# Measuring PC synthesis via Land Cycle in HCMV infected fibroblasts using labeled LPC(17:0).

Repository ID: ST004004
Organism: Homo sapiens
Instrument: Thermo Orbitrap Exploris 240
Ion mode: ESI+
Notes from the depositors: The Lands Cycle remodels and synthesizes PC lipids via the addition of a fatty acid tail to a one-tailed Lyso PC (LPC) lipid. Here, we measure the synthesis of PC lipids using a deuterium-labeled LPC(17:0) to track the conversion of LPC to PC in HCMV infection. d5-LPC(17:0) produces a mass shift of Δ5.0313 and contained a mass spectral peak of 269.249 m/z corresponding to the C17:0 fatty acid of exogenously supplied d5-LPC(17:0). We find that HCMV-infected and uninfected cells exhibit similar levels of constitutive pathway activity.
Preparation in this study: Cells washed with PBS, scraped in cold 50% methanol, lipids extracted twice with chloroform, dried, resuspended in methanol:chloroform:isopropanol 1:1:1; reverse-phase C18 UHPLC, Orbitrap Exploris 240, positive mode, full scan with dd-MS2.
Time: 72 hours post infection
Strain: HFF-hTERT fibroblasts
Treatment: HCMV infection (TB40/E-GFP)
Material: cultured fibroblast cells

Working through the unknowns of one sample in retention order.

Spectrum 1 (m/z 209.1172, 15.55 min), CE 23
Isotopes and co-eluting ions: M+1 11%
135.080:747[C9H11O+] 149.023:14 209.117:999[C12H17O3+ precursor]
Assignment: Ion C12H17O3+, likely [M+H]+ of C12H16O3; structure open.

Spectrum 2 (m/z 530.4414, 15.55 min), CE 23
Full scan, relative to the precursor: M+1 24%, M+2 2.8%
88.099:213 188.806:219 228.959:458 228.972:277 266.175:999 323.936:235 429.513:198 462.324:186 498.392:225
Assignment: Tentative composition C30H60NO6+. A better scan would help confirm this. Much of the strong signal is not assigned to this ion.

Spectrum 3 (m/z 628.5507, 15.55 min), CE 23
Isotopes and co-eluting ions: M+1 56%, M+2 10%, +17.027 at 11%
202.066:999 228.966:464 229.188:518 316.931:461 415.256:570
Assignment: Tentative composition C37H74NO6+. Much of the strong signal is not assigned to this ion.

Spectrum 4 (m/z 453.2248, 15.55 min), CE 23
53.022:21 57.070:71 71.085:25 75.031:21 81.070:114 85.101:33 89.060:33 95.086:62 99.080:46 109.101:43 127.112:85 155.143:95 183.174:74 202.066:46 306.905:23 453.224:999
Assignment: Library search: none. No confident formula. The spectrum may be mixed.

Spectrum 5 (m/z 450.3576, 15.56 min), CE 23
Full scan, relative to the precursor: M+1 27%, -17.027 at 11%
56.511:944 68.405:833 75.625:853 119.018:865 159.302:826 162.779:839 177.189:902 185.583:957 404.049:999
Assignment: Tentative composition C27H48NO4+. Much of the strong signal is not assigned to this ion.

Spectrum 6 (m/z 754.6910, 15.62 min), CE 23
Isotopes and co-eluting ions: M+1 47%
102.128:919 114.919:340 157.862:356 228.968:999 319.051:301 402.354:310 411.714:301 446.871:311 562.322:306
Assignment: Tentative composition C46H92NO6+. Much of the strong signal is not assigned to this ion.

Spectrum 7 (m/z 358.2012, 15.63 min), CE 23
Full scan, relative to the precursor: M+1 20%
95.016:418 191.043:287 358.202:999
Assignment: Ion formula C21H28NO4+; adduct and structure open. A better scan would help confirm this.

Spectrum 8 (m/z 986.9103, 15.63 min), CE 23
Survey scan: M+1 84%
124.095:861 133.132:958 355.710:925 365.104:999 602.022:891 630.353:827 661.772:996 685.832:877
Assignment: Tentative composition C63H120NO6+. Much of the strong signal is not assigned to this ion.

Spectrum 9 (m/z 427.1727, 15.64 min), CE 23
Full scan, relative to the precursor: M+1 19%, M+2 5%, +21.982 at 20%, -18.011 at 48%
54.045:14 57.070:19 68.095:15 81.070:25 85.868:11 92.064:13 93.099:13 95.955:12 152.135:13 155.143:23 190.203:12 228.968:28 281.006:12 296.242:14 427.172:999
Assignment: Tentative composition C22H28NaO7+. A better scan would help confirm this.

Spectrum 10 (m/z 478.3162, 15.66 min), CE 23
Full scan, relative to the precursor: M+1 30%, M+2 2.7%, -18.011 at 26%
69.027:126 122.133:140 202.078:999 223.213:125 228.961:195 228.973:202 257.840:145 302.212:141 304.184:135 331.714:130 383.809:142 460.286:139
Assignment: Tentative composition C27H44NO6+. A better scan would help confirm this. Much of the strong signal is not assigned to this ion.

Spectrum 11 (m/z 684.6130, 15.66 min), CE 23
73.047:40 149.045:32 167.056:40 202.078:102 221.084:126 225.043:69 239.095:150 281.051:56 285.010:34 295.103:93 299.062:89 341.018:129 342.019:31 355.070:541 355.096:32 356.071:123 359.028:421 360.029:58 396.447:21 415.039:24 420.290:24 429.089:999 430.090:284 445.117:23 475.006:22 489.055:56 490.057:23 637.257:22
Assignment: Reads as siloxane background ion. The spectrum may be mixed.

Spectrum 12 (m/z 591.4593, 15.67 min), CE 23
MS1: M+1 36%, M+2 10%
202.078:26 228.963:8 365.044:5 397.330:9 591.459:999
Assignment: Ion formula C34H64NaO6+; adduct and structure open. Another ion of the same compound would help confirm this.

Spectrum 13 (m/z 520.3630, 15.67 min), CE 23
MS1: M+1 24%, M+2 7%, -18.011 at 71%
202.078:999[C16H10+•] 228.968:184 369.095:213 417.294:167
Assignment: Tentative composition C30H50NO6+.
Candidates for C30H46O6 [M+NH4]+, with the chance of each: Medicagenic acid, CC1(C)CCC2(C(=O)O)CCC3(C)C(=CCC4C5(C)CC(O)C(O)C(C)(C(=O)O)C5CCC43C)C2C1, p=13% | not listed, p=87%

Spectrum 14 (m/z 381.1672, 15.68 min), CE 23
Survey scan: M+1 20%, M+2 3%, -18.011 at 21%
202.078:31[C16H10+•] 223.012:5 228.958:5 228.971:6 289.721:5 318.703:5 381.167:999[C21H26NaO5+ precursor]
Assignment: Tentative composition C21H26NaO5+. Another ion of the same compound would help confirm this.

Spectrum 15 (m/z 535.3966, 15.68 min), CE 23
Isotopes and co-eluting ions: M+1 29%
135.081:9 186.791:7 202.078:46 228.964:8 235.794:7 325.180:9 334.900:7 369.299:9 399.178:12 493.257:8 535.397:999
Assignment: Tentative composition C30H56NaO6+. Another ion of the same compound would help confirm this.
